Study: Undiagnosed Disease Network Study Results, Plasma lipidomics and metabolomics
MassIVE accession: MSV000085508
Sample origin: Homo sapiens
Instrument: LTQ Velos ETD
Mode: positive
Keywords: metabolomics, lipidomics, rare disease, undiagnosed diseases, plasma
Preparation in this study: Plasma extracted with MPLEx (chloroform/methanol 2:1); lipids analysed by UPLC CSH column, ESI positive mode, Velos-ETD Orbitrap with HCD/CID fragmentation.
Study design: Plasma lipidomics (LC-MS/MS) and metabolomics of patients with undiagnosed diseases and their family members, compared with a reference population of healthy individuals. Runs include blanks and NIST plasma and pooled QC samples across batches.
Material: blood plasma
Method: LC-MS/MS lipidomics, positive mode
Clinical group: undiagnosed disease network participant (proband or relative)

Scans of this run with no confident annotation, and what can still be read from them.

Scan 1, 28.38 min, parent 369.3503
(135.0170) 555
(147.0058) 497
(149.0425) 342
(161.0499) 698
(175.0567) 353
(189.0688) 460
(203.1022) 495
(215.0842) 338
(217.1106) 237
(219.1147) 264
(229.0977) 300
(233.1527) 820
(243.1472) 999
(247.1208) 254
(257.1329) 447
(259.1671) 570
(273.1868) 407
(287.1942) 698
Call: Ion formula C27H45+; adduct and structure open. This scan alone may not settle the call. Much of the strong signal is not assigned to this ion.

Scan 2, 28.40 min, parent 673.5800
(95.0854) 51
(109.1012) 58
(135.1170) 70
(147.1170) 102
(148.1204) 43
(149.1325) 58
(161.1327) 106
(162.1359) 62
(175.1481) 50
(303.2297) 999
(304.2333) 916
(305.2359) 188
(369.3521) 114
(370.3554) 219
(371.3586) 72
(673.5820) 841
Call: Ion formula C45H76NaO2+; adduct and structure open. The selected precursor is its M+2 isotope peak.

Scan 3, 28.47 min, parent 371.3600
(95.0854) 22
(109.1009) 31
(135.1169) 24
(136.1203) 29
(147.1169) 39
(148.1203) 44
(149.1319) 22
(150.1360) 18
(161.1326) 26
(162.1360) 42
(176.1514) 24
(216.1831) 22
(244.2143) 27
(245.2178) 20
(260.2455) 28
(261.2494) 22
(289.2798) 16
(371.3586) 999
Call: By mass alone: 161.1326 C12H17+, 147.1169 C11H15+, 135.1169 C10H15+, 109.1009 C8H13+, 95.0854 C7H11+.

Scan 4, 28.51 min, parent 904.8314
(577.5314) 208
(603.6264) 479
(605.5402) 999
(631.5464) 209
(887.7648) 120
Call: Best ion formula, uncertain: C57H110NO6+.

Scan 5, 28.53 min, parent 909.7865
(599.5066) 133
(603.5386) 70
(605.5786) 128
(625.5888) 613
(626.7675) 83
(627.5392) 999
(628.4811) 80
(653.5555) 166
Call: Ion formula C57H106NaO6+; adduct and structure open. This scan alone may not settle the call.

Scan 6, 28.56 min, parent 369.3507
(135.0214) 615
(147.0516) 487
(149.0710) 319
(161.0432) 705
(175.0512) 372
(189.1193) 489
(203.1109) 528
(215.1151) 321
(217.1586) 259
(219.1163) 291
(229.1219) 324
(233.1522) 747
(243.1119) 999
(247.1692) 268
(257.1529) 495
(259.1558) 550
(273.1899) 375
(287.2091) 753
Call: Ion formula C27H45+; adduct and structure open. This scan alone may not settle the call. Much of the strong signal is not assigned to this ion.

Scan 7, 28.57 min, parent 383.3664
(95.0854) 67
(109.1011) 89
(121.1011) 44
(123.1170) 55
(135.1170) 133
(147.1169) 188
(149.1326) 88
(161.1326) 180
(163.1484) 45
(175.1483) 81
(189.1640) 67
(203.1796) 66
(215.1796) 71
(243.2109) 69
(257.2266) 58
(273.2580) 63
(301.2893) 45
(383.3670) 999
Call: Ion formula C28H47+; adduct and structure open. (p = 1.00).
Candidates, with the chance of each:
  Campesterol, CC(C)C(C)CCC(C)C1CCC2C3CC=C4CC(O)CCC4(C)C3CCC12C as [M+H-H2O]+ 0.30
  6alpha-hydroxycampestanol, CC(C)C(C)CCC(C)C1CCC2C3CC(O)C4CC(O)CCC4(C)C3CCC12C as [M+H-2H2O]+ 0.04
  something else 0.66

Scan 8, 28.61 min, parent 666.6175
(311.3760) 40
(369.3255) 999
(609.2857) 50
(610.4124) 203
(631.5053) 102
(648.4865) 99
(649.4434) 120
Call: Ion formula C45H80NO2+; adduct and structure open. This scan alone may not settle the call. Much of the strong signal is not assigned to this ion.

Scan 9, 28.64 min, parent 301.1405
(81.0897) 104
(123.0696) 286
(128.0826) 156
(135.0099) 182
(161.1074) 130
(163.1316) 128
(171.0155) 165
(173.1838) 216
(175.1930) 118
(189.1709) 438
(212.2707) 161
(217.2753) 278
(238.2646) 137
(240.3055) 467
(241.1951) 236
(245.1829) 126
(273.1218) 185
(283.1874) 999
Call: Best ion formula, uncertain: C16H22NaO4+. This scan alone may not settle the call. Much of the strong signal is not assigned to this ion.

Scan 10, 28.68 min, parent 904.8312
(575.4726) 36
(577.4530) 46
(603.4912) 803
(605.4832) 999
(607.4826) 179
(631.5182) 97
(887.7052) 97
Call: Best ion formula, uncertain: C57H110NO6+. Much of the strong signal is not assigned to this ion.

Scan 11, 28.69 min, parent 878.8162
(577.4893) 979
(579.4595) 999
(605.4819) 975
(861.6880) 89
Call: Best ion formula, uncertain: C55H108NO6+. Much of the strong signal is not assigned to this ion.

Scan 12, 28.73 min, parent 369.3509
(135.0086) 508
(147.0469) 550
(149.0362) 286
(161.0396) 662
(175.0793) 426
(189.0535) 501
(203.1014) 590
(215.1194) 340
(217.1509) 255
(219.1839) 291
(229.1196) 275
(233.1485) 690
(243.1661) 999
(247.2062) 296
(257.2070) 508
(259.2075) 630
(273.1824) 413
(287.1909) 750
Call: Ion formula C27H45+; adduct and structure open. This scan alone may not settle the call. Much of the strong signal is not assigned to this ion.

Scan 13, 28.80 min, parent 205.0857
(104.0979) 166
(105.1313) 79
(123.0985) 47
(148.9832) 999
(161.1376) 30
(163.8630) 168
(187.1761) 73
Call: Best ion formula, uncertain: C12H13O3+. Much of the strong signal is not assigned to this ion.

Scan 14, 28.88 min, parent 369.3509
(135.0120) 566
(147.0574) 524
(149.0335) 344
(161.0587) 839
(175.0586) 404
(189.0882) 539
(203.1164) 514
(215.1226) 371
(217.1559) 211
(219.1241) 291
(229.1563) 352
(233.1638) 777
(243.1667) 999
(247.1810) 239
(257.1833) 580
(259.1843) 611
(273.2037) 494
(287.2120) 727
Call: Ion formula C27H45+; adduct and structure open. This scan alone may not settle the call. Much of the strong signal is not assigned to this ion.

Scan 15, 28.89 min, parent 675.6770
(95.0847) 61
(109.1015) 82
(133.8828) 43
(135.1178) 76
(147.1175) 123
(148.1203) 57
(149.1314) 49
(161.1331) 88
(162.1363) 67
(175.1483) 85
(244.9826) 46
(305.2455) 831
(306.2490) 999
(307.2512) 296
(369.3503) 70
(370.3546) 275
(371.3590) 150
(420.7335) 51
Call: By mass alone: 161.1331 C12H17+, 147.1175 C11H15+, 109.1015 C8H13+.

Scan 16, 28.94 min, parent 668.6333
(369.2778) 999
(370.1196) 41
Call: Ion formula C45H82NO2+; adduct and structure open. This scan alone may not settle the call. Much of the strong signal is not assigned to this ion.

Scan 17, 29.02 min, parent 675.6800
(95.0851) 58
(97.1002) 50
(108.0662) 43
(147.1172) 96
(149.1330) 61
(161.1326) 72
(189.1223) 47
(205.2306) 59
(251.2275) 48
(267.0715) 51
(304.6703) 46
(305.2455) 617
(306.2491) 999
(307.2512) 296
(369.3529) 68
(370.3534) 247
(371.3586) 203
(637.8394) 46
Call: By mass alone: 161.1326 C12H17+, 149.1330 C11H17+, 147.1172 C11H15+, 95.0851 C7H11+.

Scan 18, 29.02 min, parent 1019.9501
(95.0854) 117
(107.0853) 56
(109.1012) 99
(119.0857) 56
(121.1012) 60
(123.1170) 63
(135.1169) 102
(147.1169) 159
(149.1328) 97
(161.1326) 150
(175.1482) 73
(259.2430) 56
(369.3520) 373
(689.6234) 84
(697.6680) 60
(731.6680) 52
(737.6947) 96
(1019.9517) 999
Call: Likely formula C72H122O2 ([M+H]+, ion C72H123O2+). This scan alone may not settle the call. (p = 0.71).
Candidates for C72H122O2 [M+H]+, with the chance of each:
  CC(C)CCCC(C)C1CCC2C3CC=C4CC(CCCCCCCCC=CCCCCCCCC(=O)OC5CCC6(C)C(=CCC7C6CCC6(C)C(C(C)CCCC(C)C)CCC76)C5)CCC4(C)C3CCC12C 0.25
  something else 0.75

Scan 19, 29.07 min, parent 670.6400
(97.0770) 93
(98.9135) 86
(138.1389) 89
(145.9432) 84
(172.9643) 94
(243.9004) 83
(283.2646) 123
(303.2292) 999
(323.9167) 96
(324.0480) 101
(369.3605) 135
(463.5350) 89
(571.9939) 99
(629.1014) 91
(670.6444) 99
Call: Best ion formula, uncertain: C45H82NO2+. The selected precursor is its M+2 isotope peak.

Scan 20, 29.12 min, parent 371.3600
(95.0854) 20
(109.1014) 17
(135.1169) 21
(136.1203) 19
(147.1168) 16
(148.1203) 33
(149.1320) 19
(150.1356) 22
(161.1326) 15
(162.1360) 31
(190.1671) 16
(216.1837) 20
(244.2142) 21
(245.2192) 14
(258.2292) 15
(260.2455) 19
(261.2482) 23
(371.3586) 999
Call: By mass alone: 149.1320 C11H17+, 147.1168 C11H15+, 135.1169 C10H15+, 109.1014 C8H13+, 95.0854 C7H11+.

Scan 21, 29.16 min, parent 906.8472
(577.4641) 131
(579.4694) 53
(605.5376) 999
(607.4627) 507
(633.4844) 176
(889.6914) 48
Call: Best ion formula, uncertain: C57H112NO6+. This scan alone may not settle the call. (p = 0.78)

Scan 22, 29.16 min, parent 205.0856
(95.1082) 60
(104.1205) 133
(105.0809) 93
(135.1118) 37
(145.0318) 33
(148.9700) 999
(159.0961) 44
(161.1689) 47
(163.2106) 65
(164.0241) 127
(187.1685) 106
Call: Ion formula C12H13O3+; adduct and structure open. This scan alone may not settle the call. Much of the strong signal is not assigned to this ion.

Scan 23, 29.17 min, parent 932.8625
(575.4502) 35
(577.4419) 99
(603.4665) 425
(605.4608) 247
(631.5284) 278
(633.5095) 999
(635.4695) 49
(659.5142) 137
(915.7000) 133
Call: Best ion formula, uncertain: C59H114NO6+. Much of the strong signal is not assigned to this ion.

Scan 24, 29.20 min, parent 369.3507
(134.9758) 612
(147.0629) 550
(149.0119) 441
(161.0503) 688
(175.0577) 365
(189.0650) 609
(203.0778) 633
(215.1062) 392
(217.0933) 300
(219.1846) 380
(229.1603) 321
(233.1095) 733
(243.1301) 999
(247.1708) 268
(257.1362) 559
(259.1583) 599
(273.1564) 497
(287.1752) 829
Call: Ion formula C27H45+; adduct and structure open. This scan alone may not settle the call. Much of the strong signal is not assigned to this ion.

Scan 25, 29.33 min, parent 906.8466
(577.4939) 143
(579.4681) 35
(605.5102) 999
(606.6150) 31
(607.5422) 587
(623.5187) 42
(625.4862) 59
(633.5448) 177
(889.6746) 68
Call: Best ion formula, uncertain: C57H112NO6+. Much of the strong signal is not assigned to this ion.
